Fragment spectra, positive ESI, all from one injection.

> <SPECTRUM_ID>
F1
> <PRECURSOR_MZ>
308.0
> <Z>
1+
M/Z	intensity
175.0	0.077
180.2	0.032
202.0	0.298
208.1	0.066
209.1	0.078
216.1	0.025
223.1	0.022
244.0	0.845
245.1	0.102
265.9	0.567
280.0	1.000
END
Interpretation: Likely inorganic or metal-containing ion. This scan alone may not settle the call. Confidence 0.78. RT 55.1 min. CE 35.

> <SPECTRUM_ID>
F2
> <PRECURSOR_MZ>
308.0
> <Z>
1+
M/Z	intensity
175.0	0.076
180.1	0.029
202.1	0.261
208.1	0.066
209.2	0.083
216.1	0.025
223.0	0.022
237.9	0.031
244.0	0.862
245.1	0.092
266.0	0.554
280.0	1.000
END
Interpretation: Likely inorganic or metal-containing ion. This scan alone may not settle the call. Confidence 0.78. RT 55.2 min. CE 35.

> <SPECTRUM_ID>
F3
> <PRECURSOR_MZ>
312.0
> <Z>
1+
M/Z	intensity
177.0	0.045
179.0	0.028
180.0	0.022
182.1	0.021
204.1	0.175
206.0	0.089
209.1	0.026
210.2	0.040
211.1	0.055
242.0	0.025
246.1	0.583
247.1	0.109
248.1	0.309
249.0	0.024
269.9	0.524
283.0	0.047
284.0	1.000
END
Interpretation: Likely metal adduct ion. This scan alone may not settle the call. Confidence 0.69. RT 55.2 min. CE 35.

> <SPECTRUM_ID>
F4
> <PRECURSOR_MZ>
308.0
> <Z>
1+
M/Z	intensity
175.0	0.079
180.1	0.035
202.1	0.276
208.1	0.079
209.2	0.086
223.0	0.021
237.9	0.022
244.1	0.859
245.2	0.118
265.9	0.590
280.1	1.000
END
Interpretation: Likely inorganic or metal-containing ion. This scan alone may not settle the call. Confidence 0.78. RT 55.2 min. CE 35.

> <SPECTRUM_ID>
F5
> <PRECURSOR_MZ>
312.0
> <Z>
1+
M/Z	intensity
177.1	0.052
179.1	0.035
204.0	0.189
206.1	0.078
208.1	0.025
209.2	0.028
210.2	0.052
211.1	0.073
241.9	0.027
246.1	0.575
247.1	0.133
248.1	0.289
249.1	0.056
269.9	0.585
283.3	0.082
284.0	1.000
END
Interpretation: Likely inorganic or metal-containing ion. This scan alone may not settle the call. Confidence 0.78. RT 55.2 min. CE 35.

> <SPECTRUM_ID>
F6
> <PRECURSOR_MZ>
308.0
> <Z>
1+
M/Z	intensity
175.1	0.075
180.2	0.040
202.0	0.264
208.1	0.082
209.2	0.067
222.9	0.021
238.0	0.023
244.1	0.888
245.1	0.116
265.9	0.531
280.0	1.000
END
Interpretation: Likely inorganic or metal-containing ion. This scan alone may not settle the call. Confidence 0.78. RT 55.2 min. CE 35.

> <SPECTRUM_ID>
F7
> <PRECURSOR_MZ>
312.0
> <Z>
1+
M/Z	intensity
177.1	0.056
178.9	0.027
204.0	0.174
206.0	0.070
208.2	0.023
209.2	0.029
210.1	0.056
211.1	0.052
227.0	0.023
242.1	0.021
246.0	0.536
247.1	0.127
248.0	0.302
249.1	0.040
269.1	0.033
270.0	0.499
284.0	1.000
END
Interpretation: Likely inorganic or metal-containing ion. This scan alone may not settle the call. Confidence 0.78. RT 55.2 min. CE 35.

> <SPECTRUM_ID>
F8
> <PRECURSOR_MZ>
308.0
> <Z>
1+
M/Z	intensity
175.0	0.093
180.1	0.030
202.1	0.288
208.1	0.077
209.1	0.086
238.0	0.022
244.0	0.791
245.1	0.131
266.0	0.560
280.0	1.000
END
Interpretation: Likely inorganic or metal-containing ion. This scan alone may not settle the call. Confidence 0.78. RT 55.3 min. CE 35.

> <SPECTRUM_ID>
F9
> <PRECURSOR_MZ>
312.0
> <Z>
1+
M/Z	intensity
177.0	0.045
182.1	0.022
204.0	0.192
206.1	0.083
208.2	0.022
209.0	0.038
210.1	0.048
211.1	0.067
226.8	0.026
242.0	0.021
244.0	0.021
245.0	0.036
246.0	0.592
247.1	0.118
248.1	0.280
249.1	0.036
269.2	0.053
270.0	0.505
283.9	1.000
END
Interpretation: Likely metal adduct ion. This scan alone may not settle the call. Confidence 0.69. RT 55.3 min. CE 35.

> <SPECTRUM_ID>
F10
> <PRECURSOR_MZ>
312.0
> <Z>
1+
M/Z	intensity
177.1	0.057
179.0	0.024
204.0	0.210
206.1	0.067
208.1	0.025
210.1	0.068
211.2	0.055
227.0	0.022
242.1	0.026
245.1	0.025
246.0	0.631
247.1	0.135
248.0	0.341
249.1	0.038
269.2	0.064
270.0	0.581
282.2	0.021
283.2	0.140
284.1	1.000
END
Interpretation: Likely inorganic or metal-containing ion. This scan alone may not settle the call. Confidence 0.78. RT 55.3 min. CE 35.

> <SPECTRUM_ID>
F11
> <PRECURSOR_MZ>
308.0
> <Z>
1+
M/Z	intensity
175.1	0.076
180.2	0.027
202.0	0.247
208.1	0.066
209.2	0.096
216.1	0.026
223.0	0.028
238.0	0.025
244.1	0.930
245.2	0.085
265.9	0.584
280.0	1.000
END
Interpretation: Likely inorganic or metal-containing ion. This scan alone may not settle the call. Confidence 0.78. RT 55.3 min. CE 35.

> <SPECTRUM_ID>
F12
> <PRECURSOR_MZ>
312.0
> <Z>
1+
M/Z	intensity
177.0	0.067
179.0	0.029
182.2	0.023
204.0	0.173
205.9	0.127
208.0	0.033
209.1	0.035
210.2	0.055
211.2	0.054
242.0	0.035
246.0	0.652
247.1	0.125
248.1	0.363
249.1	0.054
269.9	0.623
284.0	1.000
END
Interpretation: Likely inorganic or metal-containing ion. This scan alone may not settle the call. Confidence 0.78. RT 55.3 min. CE 35.

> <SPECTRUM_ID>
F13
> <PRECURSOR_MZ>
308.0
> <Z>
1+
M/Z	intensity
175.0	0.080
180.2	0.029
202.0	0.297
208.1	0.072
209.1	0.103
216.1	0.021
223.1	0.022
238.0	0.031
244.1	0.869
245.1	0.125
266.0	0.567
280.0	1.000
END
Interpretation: Likely inorganic or metal-containing ion. This scan alone may not settle the call. Confidence 0.78. RT 55.3 min. CE 35.

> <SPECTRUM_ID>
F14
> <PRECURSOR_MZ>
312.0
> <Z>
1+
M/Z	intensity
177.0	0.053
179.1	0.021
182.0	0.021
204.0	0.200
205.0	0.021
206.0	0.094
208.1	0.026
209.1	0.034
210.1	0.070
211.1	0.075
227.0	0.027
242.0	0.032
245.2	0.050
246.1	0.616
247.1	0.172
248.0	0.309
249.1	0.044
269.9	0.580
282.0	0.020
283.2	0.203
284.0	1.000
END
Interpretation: Likely inorganic or metal-containing ion. This scan alone may not settle the call. Confidence 0.78. RT 55.3 min. CE 35.

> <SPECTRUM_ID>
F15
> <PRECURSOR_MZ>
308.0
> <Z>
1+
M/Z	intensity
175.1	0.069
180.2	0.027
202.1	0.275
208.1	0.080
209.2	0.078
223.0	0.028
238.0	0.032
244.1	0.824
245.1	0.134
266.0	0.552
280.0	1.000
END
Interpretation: Likely inorganic or metal-containing ion. This scan alone may not settle the call. Confidence 0.78. RT 55.4 min. CE 35.

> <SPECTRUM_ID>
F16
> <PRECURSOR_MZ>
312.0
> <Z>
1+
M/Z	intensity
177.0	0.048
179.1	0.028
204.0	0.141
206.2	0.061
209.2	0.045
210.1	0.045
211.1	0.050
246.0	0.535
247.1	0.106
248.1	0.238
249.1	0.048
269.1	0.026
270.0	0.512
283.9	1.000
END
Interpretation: Likely metal adduct ion. This scan alone may not settle the call. Confidence 0.69. RT 55.4 min. CE 35.

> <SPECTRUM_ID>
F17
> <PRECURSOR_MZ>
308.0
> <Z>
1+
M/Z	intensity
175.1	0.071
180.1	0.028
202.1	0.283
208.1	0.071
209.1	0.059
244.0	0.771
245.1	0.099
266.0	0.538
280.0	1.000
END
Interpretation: Likely inorganic or metal-containing ion. This scan alone may not settle the call. Confidence 0.78. RT 55.4 min. CE 35.

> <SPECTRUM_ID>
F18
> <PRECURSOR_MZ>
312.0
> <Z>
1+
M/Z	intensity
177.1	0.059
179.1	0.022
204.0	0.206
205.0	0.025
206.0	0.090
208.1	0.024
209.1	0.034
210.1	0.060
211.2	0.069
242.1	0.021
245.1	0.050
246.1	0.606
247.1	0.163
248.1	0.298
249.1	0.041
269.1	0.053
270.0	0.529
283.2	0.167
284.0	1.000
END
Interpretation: Likely inorganic or metal-containing ion. This scan alone may not settle the call. Confidence 0.78. RT 55.4 min. CE 35.

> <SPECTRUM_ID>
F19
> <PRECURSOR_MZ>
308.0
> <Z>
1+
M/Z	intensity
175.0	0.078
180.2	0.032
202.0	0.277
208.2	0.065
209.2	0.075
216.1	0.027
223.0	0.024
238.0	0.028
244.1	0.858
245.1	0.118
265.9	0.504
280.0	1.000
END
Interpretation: Likely inorganic or metal-containing ion. This scan alone may not settle the call. Confidence 0.78. RT 55.4 min. CE 35.

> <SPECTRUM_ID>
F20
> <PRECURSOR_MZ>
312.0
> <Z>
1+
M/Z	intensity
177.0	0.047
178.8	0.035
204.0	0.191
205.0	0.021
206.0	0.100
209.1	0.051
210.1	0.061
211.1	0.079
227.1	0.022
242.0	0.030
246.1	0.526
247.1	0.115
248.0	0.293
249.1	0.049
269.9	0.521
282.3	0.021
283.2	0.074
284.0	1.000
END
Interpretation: Likely inorganic or metal-containing ion. This scan alone may not settle the call. Confidence 0.78. RT 55.4 min. CE 35.

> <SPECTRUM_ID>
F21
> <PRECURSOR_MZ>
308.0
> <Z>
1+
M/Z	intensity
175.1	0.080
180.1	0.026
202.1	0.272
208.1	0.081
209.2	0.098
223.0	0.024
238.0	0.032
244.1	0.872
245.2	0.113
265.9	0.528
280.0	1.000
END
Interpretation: Likely inorganic or metal-containing ion. This scan alone may not settle the call. Confidence 0.78. RT 55.4 min. CE 35.

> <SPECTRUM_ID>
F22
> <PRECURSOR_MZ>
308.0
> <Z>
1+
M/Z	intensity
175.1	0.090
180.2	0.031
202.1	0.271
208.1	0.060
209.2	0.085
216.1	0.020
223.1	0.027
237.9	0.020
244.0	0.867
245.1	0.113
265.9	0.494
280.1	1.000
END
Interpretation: Likely inorganic or metal-containing ion. This scan alone may not settle the call. Confidence 0.78. RT 55.5 min. CE 35.

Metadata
Organism listed for the study: Brassica oleracea var. capitata
Mass spectrometer: LTQ-FT (Thermo Fisher Scientific)
Sample metadata: tissue: leaf; organism: Brassica oleracea var. capitata; cultivar: T-767
Title: Comparison of leaf metabolites among cabbage varieties
